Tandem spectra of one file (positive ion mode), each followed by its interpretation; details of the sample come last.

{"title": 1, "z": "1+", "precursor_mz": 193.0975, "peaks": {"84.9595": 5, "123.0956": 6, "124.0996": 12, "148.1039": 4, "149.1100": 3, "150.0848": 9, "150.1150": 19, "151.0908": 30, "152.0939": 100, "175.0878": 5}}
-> Ion formula probably C10H13N2O2+. Possibly formed in the source. tR 263 s.
Peaks: m/z 152.0939 C8H12N2O+•

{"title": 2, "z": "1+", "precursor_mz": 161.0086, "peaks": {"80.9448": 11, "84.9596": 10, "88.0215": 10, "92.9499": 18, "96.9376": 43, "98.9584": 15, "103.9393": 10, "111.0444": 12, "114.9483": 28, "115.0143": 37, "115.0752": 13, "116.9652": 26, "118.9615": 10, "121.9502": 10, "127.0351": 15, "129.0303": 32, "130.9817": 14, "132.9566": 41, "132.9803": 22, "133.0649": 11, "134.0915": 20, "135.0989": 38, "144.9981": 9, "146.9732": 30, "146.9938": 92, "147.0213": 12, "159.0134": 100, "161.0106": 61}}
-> Mass differences fit C3H6 to 118.9615. tR 264 s.

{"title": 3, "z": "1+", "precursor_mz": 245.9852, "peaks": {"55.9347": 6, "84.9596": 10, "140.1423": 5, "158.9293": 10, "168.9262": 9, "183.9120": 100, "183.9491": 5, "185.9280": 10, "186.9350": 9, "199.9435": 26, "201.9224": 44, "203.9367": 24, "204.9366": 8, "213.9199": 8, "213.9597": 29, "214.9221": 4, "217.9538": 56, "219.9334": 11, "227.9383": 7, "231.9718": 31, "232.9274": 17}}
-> Likely inorganic or metal-containing ion. tR 264 s.

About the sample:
Source: Mus musculus
Mass spectrometer: Q Exactive HF
Sample metadata: material: pancreatic islets
Title: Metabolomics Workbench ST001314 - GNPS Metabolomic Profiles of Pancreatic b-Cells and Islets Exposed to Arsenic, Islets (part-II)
